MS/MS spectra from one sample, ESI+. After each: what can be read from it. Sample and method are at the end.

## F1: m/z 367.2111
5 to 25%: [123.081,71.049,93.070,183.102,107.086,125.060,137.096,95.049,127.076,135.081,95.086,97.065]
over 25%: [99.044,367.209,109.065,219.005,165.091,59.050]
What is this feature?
Best ion formula, uncertain: C18H32NaO6+. Confidence 0.64. RT 208 s.
Assigned peaks: 59.050 C3H7O+ | 71.049 C4H7O+ | 93.070 C7H9+ | 95.049 C6H7O+ | 95.086 C7H11+ | 97.065 C6H9O+ | 99.044 C5H7O2+ | 107.086 C8H11+ | 109.065 C7H9O+ | 123.081 C8H11O+ | 125.060 C7H9O2+ | 127.076 C7H11O2+ | 135.081 C9H11O+ | 137.096 C9H13O+ | 165.091 C10H13O2+ | 183.102 C10H15O3+ | 367.209 C18H32NaO6+ precursor

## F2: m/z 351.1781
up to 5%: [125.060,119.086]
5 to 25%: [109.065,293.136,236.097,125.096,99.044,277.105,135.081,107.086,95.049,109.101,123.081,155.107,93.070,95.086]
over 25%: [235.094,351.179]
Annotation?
C17H28NaO6+; most likely C17H28O6 as [M+Na]+. No structure assigned. This scan alone may not settle the call. Confidence 0.83. RT 197 s.
Assigned peaks: 93.070 C7H9+ | 95.049 C6H7O+ | 95.086 C7H11+ | 99.044 C5H7O2+ | 107.086 C8H11+ | 109.065 C7H9O+ | 109.101 C8H13+ | 119.086 C9H11+ | 123.081 C8H11O+ | 125.060 C7H9O2+ | 125.096 C8H13O+ | 135.081 C9H11O+ | 155.107 C9H15O2+ | 235.094 C11H16NaO4+ | 277.105 C13H18NaO5+ | 293.136 C14H22NaO5+ | 351.179 C17H28NaO6+ precursor

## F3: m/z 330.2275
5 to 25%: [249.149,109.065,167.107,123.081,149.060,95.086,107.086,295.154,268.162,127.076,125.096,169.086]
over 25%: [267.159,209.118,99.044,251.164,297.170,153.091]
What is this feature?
C17H32NO5+; most likely C17H28O5 as [M+NH4]+. No structure assigned. Confidence 0.82. RT 178 s.
Ranked candidates for C17H28O5 [M+NH4]+: Arteether, CCOC1OC2OC3(C)CCC4C(C)CCC(C1C)C24OO3 (22%) | other (78%)
Assigned peaks: 95.086 C7H11+ | 99.044 C5H7O2+ | 107.086 C8H11+ | 109.065 C7H9O+ | 123.081 C8H11O+ | 125.096 C8H13O+ | 127.076 C7H11O2+ | 149.060 C9H9O2+ | 153.091 C9H13O2+ | 167.107 C10H15O2+ | 169.086 C9H13O3+ | 249.149 C15H21O3+ | 251.164 C15H23O3+ | 267.159 C15H23O4+

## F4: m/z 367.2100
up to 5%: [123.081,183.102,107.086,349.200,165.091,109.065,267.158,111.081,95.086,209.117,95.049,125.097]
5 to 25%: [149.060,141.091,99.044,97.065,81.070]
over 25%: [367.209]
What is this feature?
Best ion formula, uncertain: C18H32NaO6+. Another ion of the same compound would help confirm this. Confidence 0.82. RT 219 s.
Assigned peaks: 81.070 C6H9+ | 95.049 C6H7O+ | 95.086 C7H11+ | 97.065 C6H9O+ | 99.044 C5H7O2+ | 107.086 C8H11+ | 109.065 C7H9O+ | 111.081 C7H11O+ | 123.081 C8H11O+ | 125.097 C8H13O+ | 141.091 C8H13O2+ | 149.060 C9H9O2+ | 165.091 C10H13O2+ | 183.102 C10H15O3+ | 209.117 C12H17O3+ | 267.158 C13H24NaO4+ | 367.209 C18H32NaO6+ precursor

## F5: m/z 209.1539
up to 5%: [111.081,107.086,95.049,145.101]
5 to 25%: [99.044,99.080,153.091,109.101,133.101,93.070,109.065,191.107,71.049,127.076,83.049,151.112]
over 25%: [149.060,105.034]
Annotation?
C13H21O2+; most likely C13H20O2 as [M+H]+. No structure assigned. Confidence 0.84. RT 199 s.
Ranked candidates for C13H20O2 [M+H]+: CC(=O)C=CC12OC1(C)CCCC2(C)C (12%) | CC1=CC(=O)CC(C)(C)C1C=CC(C)O (6%) | other (82%)
Assigned peaks: 71.049 C4H7O+ | 83.049 C5H7O+ | 93.070 C7H9+ | 95.049 C6H7O+ | 99.044 C5H7O2+ | 99.080 C6H11O+ | 105.034 C7H5O+ | 107.086 C8H11+ | 109.065 C7H9O+ | 109.101 C8H13+ | 111.081 C7H11O+ | 127.076 C7H11O2+ | 133.101 C10H13+ | 145.101 C11H13+ | 151.112 C10H15O+ | 153.091 C9H13O2+

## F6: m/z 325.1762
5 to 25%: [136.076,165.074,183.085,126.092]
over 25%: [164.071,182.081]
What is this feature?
Best ion formula, uncertain: C16H25N2O5+. Another ion of the same compound would help confirm this. Confidence 0.78. RT 175 s.
Assigned peaks: 126.092 C7H12NO+ | 136.076 C8H10NO+ | 164.071 C9H10NO2+ | 182.081 C9H12NO3+

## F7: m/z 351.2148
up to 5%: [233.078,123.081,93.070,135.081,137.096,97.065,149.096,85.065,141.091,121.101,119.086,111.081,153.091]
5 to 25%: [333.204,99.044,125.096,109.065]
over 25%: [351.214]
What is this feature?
Neutral losses: H2O to 333.204. By mass alone: 149.096 C10H13O+, 141.091 C8H13O2+, 137.096 C9H13O+, 135.081 C9H11O+, 125.096 C8H13O+, 123.081 C8H11O+, 121.101 C9H13+, 119.086 C9H11+, 111.081 C7H11O+, 109.065 C7H9O+, 99.044 C5H7O2+, 97.065 C6H9O+, 93.070 C7H9+, 85.065 C5H9O+. RT 191 s.

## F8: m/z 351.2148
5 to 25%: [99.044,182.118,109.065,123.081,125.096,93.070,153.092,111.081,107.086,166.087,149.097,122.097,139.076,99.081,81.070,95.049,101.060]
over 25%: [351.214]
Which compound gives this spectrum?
Best ion formula, uncertain: C18H32NaO5+. Confidence 0.63. RT 202 s.
Assigned peaks: 81.070 C6H9+ | 93.070 C7H9+ | 95.049 C6H7O+ | 99.044 C5H7O2+ | 99.081 C6H11O+ | 101.060 C5H9O2+ | 107.086 C8H11+ | 109.065 C7H9O+ | 111.081 C7H11O+ | 123.081 C8H11O+ | 125.096 C8H13O+ | 139.076 C8H11O2+ | 149.097 C10H13O+ | 153.092 C9H13O2+ | 351.214 C18H32NaO5+ precursor

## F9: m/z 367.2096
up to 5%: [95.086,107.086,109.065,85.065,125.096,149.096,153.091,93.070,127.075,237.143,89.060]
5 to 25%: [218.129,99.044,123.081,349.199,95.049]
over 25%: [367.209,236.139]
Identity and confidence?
Best ion formula, uncertain: C18H32NaO6+. Confidence 0.59. RT 176 s.
Assigned peaks: 85.065 C5H9O+ | 89.060 C4H9O2+ | 93.070 C7H9+ | 95.049 C6H7O+ | 95.086 C7H11+ | 99.044 C5H7O2+ | 107.086 C8H11+ | 109.065 C7H9O+ | 123.081 C8H11O+ | 125.096 C8H13O+ | 127.075 C7H11O2+ | 149.096 C10H13O+ | 153.091 C9H13O2+ | 349.199 C18H30NaO5+ | 367.209 C18H32NaO6+ precursor

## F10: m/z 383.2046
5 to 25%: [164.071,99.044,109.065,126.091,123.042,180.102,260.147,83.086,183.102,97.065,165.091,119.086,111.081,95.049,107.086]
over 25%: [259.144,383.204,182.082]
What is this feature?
By mass alone: 126.091 C7H12NO+, 119.086 C9H11+, 111.081 C7H11O+, 109.065 C7H9O+, 107.086 C8H11+, 99.044 C5H7O2+, 97.065 C6H9O+, 95.049 C6H7O+, 83.086 C6H11+. RT 186 s.

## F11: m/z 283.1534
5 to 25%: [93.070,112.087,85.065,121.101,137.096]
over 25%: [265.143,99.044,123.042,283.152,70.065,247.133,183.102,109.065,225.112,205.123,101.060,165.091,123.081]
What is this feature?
Neutral losses: H2O to 265.143, 2 H2O to 247.133, C6H10O4 to 137.096, C6H10O5 to 121.101. By mass alone: 165.091 C10H13O2+, 137.096 C9H13O+, 123.081 C8H11O+, 121.101 C9H13+, 112.087 C5H10N3+, 109.065 C7H9O+, 101.060 C5H9O2+, 99.044 C5H7O2+, 93.070 C7H9+, 85.065 C5H9O+, 70.065 C4H8N+. Often a marker: 70.065 (proline immonium); isomers are possible. RT 167 s.

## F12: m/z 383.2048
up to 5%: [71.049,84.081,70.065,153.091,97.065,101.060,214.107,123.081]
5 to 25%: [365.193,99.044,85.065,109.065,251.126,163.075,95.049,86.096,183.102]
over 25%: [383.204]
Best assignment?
Neutral losses: H2O to 365.193. By mass alone: 153.091 C9H13O2+, 123.081 C8H11O+, 109.065 C7H9O+, 101.060 C5H9O2+, 99.044 C5H7O2+, 97.065 C6H9O+, 95.049 C6H7O+, 86.096 C5H12N+, 85.065 C5H9O+, 84.081 C5H10N+, 71.049 C4H7O+, 70.065 C4H8N+. Often a marker: 86.096 (leucine or isoleucine immonium), 84.081 (lysine or pipecolate immonium), 70.065 (proline immonium); isomers are possible. RT 167 s.

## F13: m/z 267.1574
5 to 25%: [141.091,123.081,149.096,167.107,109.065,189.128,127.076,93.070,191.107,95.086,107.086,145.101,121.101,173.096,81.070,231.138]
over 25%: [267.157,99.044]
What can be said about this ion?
Best ion formula, uncertain: C13H24NaO4+. This scan alone may not settle the call. Confidence 0.60. RT 165 s.
Assigned peaks: 81.070 C6H9+ | 93.070 C7H9+ | 95.086 C7H11+ | 99.044 C5H7O2+ | 107.086 C8H11+ | 109.065 C7H9O+ | 121.101 C9H13+ | 123.081 C8H11O+ | 127.076 C7H11O2+ | 141.091 C8H13O2+ | 145.101 C11H13+ | 149.096 C10H13O+ | 167.107 C10H15O2+ | 189.128 C13H17O+ | 267.157 C13H24NaO4+ precursor

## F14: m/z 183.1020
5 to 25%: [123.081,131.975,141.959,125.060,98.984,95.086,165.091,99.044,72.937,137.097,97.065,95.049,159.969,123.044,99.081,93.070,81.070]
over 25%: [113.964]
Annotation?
C10H15O3+; most likely C10H14O3 as [M+H]+. No structure assigned. Some main peaks are unassigned, so the spectrum may be mixed. RT 182 s.

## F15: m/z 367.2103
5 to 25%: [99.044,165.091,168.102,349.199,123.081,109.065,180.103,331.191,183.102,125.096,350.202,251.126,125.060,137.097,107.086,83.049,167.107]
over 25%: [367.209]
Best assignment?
Neutral losses: H2O to 349.199. By mass alone: 168.102 C9H14NO2+, 165.091 C10H13O2+, 137.097 C9H13O+, 125.096 C8H13O+, 125.060 C7H9O2+, 123.081 C8H11O+, 109.065 C7H9O+, 107.086 C8H11+, 99.044 C5H7O2+, 83.049 C5H7O+. RT 198 s.
